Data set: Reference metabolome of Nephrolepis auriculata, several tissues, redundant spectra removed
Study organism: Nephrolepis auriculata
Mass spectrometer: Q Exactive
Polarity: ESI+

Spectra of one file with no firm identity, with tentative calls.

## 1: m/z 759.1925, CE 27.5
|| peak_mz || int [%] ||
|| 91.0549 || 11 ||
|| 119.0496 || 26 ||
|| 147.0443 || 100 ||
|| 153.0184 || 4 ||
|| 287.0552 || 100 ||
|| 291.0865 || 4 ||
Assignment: Tentative composition C39H35O16+.
Fragment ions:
- 291.0865 C15H15O6+
- 287.0552 C15H11O6+
- 153.0184 C7H5O4+
- 147.0443 C9H7O2+
- 119.0496 C8H7O+
- 91.0549 C7H7+

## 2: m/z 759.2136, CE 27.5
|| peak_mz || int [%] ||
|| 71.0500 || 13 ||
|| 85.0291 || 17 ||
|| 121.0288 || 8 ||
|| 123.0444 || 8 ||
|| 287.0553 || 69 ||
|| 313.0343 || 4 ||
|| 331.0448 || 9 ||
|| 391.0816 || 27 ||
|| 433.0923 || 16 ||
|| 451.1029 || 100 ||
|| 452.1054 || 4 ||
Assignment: Ion C36H39O18+, likely [M+H]+ of C36H38O18; structure open.
Fragment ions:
- 451.1029 C24H19O9+
- 433.0923 C24H17O8+
- 391.0816 C22H15O7+
- 313.0343 C16H9O7+
- 287.0553 C15H11O6+
- 123.0444 C7H7O2+
- 121.0288 C7H5O2+
- 85.0291 C4H5O2+
- 71.0500 C4H7O+

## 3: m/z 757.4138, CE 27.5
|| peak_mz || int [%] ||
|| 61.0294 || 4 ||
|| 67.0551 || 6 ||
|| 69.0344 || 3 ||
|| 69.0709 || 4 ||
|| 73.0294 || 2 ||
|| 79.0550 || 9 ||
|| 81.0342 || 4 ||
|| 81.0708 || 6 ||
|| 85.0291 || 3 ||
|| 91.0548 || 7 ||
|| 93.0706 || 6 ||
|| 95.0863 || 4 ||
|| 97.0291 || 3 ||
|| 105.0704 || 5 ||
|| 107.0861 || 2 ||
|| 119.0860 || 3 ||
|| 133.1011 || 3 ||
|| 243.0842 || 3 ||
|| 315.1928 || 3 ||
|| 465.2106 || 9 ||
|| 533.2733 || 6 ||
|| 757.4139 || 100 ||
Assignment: Low-mass fragments fit 119.0860 C9H11+, 107.0861 C8H11+, 105.0704 C8H9+, 97.0291 C5H5O2+, 91.0548 C7H7+, 85.0291 C4H5O2+, 81.0342 C5H5O+. Possible markers: 91.0548 (benzyl or tropylium).

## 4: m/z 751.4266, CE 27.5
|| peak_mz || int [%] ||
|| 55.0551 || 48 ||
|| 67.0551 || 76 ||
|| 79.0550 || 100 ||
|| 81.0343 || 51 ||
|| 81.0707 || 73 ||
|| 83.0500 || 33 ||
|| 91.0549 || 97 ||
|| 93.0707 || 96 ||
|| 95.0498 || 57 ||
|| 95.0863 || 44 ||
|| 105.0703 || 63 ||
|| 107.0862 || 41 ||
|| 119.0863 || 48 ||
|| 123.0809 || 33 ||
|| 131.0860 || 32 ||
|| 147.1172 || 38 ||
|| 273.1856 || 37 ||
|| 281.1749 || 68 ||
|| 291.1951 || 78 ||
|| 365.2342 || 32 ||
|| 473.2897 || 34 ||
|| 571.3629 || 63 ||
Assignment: Tentative composition C40H63O13+.
Fragment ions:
- 365.2342 C21H33O5+
- 281.1749 C16H25O4+
- 273.1856 C18H25O2+
- 147.1172 C11H15+
- 131.0860 C10H11+
- 123.0809 C8H11O+
- 119.0863 C9H11+
- 107.0862 C8H11+
- 105.0703 C8H9+
- 95.0863 C7H11+
- 95.0498 C6H7O+
- 93.0707 C7H9+
- 91.0549 C7H7+
- 83.0500 C5H7O+
- 81.0707 C6H9+
- 81.0343 C5H5O+
- 79.0550 C6H7+
- 67.0551 C5H7+
- 55.0551 C4H7+

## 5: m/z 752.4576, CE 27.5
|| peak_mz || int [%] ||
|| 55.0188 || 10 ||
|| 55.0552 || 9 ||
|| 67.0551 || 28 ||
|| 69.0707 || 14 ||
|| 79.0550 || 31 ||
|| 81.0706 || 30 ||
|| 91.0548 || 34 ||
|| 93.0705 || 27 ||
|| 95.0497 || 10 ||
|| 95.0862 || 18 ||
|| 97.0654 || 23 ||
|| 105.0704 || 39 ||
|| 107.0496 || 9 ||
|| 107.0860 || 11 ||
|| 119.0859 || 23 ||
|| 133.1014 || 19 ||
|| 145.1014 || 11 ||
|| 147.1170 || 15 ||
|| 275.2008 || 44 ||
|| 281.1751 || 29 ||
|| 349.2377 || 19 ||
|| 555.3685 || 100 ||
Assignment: Tentative composition C40H66NO12+.
Fragment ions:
- 555.3685 C34H51O6+
- 349.2377 C21H33O4+
- 281.1751 C16H25O4+
- 275.2008 C18H27O2+
- 147.1170 C11H15+
- 145.1014 C11H13+
- 133.1014 C10H13+
- 119.0859 C9H11+
- 107.0860 C8H11+
- 107.0496 C7H7O+
- 105.0704 C8H9+
- 97.0654 C6H9O+
- 95.0862 C7H11+
- 95.0497 C6H7O+
- 93.0705 C7H9+
- 91.0548 C7H7+
- 81.0706 C6H9+
- 79.0550 C6H7+
- 69.0707 C5H9+
- 67.0551 C5H7+
- 55.0552 C4H7+
- 55.0188 C3H3O+

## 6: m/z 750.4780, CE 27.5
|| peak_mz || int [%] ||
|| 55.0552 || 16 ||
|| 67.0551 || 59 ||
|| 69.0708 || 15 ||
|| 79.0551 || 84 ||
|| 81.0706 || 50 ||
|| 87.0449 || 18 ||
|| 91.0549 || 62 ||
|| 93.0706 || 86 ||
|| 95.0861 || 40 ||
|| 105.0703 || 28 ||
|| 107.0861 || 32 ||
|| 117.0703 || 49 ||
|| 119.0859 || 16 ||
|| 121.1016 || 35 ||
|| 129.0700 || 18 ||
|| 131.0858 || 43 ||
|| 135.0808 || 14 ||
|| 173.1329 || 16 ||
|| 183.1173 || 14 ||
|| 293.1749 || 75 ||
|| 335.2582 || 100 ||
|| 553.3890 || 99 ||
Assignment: Low-mass fragments fit 173.1329 C13H17+, 135.0808 C9H11O+, 131.0858 C10H11+, 129.0700 C10H9+, 121.1016 C9H13+, 119.0859 C9H11+, 117.0703 C9H9+, 107.0861 C8H11+, 105.0703 C8H9+, 95.0861 C7H11+, 93.0706 C7H9+, 91.0549 C7H7+, 81.0706 C6H9+. Possible markers: 91.0549 (benzyl or tropylium). Formula candidates: C41H68NO11+ (78% of fragment height).

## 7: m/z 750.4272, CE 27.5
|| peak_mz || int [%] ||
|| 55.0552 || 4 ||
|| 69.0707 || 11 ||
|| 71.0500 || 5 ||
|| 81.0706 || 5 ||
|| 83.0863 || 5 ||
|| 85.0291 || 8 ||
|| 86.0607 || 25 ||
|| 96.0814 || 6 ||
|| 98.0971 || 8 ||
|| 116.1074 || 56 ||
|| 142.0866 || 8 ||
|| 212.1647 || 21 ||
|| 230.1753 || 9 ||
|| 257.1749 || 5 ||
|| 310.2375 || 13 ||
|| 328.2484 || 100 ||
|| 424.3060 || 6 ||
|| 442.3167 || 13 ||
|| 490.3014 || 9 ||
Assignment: Formula candidates: C36H64NO15+ (77% of fragment height). Assuming C36H64NO15+: main product ions: 490.3014 C24H44NO9+, 442.3167 C24H44NO6+, 424.3060 C24H42NO5+, 328.2484 C18H34NO4+, 257.1749 C14H25O4+, 230.1753 C12H24NO3+, 212.1647 C12H22NO2+, 85.0291 C4H5O2+, 83.0863 C6H11+, 81.0706 C6H9+, 71.0500 C4H7O+, 69.0707 C5H9+, 55.0552 C4H7+.

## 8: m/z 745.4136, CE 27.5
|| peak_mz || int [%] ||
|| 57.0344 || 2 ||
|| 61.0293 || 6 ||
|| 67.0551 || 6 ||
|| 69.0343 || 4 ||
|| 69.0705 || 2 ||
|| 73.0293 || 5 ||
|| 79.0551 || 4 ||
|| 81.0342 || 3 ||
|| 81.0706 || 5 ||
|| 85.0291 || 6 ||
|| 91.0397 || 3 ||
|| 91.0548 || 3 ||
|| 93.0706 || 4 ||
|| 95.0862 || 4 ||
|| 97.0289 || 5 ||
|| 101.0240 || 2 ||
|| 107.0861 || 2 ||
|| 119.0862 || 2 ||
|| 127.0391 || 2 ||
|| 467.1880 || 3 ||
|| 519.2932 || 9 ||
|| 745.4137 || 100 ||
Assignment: Ion C39H62NaO12+, likely [M+Na]+ of C39H62O12; structure open.
Fragment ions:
- 745.4137 precursor
- 519.2932 C27H44NaO8+
- 127.0391 C6H7O3+
- 119.0862 C9H11+
- 107.0861 C8H11+
- 101.0240 C4H5O3+
- 97.0289 C5H5O2+
- 95.0862 C7H11+
- 93.0706 C7H9+
- 91.0548 C7H7+
- 91.0397 C3H7O3+
- 85.0291 C4H5O2+
- 81.0706 C6H9+
- 81.0342 C5H5O+
- 79.0551 C6H7+
- 73.0293 C3H5O2+
- 69.0705 C5H9+
- 69.0343 C4H5O+
- 67.0551 C5H7+
- 61.0293 C2H5O2+
- 57.0344 C3H5O+

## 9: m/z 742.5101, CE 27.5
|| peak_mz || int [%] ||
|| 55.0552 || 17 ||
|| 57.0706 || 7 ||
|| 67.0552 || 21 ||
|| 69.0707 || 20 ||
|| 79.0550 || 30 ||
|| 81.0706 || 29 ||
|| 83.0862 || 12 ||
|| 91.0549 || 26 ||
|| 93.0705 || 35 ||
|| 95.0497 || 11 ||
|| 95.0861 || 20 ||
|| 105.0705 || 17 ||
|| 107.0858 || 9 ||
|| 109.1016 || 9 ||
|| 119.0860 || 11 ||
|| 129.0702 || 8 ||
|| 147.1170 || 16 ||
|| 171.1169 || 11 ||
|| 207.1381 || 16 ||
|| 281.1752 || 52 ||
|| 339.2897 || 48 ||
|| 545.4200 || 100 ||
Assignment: Tentative composition C40H72NO11+.
Fragment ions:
- 339.2897 C21H39O3+
- 281.1752 C16H25O4+
- 207.1381 C13H19O2+
- 171.1169 C13H15+
- 147.1170 C11H15+
- 129.0702 C10H9+
- 119.0860 C9H11+
- 109.1016 C8H13+
- 107.0858 C8H11+
- 105.0705 C8H9+
- 95.0861 C7H11+
- 95.0497 C6H7O+
- 93.0705 C7H9+
- 91.0549 C7H7+
- 83.0862 C6H11+
- 81.0706 C6H9+
- 79.0550 C6H7+
- 69.0707 C5H9+
- 67.0552 C5H7+
- 57.0706 C4H9+
- 55.0552 C4H7+

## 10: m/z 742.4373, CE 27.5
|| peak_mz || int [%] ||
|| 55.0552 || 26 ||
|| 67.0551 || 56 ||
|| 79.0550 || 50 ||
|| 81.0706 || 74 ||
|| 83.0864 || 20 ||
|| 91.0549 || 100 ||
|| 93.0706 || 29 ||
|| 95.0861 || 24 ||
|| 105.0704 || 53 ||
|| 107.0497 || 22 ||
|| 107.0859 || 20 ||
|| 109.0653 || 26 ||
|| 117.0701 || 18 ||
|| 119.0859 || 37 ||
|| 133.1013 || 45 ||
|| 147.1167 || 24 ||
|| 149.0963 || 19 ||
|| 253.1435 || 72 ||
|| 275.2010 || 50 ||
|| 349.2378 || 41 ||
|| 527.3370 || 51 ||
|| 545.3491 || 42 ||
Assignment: Ion C38H64NO13+, likely [M+NH4]+ of C38H60O13; structure open.
Fragment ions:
- 545.3491 C32H49O7+
- 349.2378 C21H33O4+
- 275.2010 C18H27O2+
- 253.1435 C14H21O4+
- 149.0963 C10H13O+
- 147.1167 C11H15+
- 133.1013 C10H13+
- 119.0859 C9H11+
- 117.0701 C9H9+
- 109.0653 C7H9O+
- 107.0859 C8H11+
- 107.0497 C7H7O+
- 105.0704 C8H9+
- 95.0861 C7H11+
- 93.0706 C7H9+
- 91.0549 C7H7+
- 83.0864 C6H11+
- 81.0706 C6H9+
- 79.0550 C6H7+
- 67.0551 C5H7+
- 55.0552 C4H7+

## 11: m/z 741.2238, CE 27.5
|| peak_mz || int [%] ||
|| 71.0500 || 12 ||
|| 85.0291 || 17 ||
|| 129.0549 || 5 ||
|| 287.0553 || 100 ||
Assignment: Tentatively CC1OC(Oc2c(-c3ccc(O)cc3)oc3cc(OC4OC(CO)C(O)C(O)C4OC4OC(C)C(O)C(O)C4O)cc(O)c3c2=O)C(O)C(O)C1O or a related isomer (C33H40O19, [M+H]+). Likely class: Flavonoids.
Candidates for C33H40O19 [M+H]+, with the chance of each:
- 0.16 Kaempferol-3-Glucoside-2''-Rhamnoside-7-Rhamnoside, CC1OC(Oc2cc(O)c3c(=O)c(OC4OC(CO)C(O)C(O)C4OC4OC(C)C(O)C(O)C4O)c(-c4ccc(O)cc4)oc3c2)C(O)C(O)C1O
- 0.10 CC1OC(Oc2cc(O)c3c(=O)c(OC4OC(C)C(O)C(O)C4OC4OC(CO)C(O)C(O)C4O)c(-c4ccc(O)cc4)oc3c2)C(O)C(O)C1O
- 0.09 CC1OC(Oc2c(-c3ccc(O)cc3)oc3cc(OC4OC(CO)C(O)C(O)C4OC4OC(C)C(O)C(O)C4O)cc(O)c3c2=O)C(O)C(O)C1O
- 0.08 CC1OC(Oc2cc(O)c3c(=O)c(OC4OC(C)C(OC5OC(CO)C(O)C(O)C5O)C(O)C4O)c(-c4ccc(O)cc4)oc3c2)C(O)C(O)C1O
- 0.57 none of these
Fragment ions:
- 287.0553 C15H11O6+
- 129.0549 C6H9O3+
- 85.0291 C4H5O2+
- 71.0500 C4H7O+

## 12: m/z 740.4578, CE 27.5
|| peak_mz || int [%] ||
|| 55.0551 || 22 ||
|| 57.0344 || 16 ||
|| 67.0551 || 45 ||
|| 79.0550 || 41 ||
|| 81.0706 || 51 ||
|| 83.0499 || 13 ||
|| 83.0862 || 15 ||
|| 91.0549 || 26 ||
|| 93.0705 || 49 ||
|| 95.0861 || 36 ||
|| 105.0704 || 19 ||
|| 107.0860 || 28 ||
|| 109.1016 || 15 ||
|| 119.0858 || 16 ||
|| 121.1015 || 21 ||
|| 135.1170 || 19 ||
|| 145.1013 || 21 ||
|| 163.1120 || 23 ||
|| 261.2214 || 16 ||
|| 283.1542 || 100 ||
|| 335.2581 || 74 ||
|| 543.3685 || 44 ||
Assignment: Tentative composition C39H66NO12+.
Fragment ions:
- 543.3685 C33H51O6+
- 283.1542 C15H23O5+
- 261.2214 C18H29O+
- 163.1120 C11H15O+
- 145.1013 C11H13+
- 135.1170 C10H15+
- 121.1015 C9H13+
- 119.0858 C9H11+
- 109.1016 C8H13+
- 107.0860 C8H11+
- 105.0704 C8H9+
- 95.0861 C7H11+
- 93.0705 C7H9+
- 91.0549 C7H7+
- 83.0862 C6H11+
- 83.0499 C5H7O+
- 81.0706 C6H9+
- 79.0550 C6H7+
- 67.0551 C5H7+
- 57.0344 C3H5O+
- 55.0551 C4H7+

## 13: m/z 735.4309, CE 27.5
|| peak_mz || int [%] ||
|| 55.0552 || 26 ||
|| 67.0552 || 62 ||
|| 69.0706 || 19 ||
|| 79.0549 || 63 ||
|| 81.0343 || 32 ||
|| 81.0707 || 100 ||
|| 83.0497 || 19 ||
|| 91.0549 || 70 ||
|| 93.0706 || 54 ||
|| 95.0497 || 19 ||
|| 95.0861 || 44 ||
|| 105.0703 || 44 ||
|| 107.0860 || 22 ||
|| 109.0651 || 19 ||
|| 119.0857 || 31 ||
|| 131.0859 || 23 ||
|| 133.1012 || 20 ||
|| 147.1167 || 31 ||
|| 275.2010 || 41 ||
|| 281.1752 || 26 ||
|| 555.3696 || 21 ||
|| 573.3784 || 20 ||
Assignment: Precursor loses C6H10O5 to 573.3784, C6H12O6 to 555.3696. Low-mass fragments fit 133.1012 C10H13+, 131.0859 C10H11+, 119.0857 C9H11+, 109.0651 C7H9O+, 107.0860 C8H11+, 105.0703 C8H9+, 95.0861 C7H11+, 95.0497 C6H7O+, 93.0706 C7H9+, 91.0549 C7H7+, 83.0497 C5H7O+, 79.0549 C6H7+. Possible markers: 91.0549 (benzyl or tropylium).

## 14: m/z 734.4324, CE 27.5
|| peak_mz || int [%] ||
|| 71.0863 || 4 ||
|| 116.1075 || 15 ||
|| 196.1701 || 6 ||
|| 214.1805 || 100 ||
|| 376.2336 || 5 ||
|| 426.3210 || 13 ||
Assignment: Formula candidates: C36H64NO14+ (82% of fragment height). Assuming C36H64NO14+: fragment formulas: 376.2336 C18H34NO7+, 214.1805 C12H24NO2+, 196.1701 C12H22NO+, 71.0863 C5H11+.

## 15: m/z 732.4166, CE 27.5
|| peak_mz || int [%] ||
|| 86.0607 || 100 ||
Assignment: Low-mass fragments fit 86.0607 C4H8NO+. Formula candidates: C36H62NO14+ (88% of fragment height).
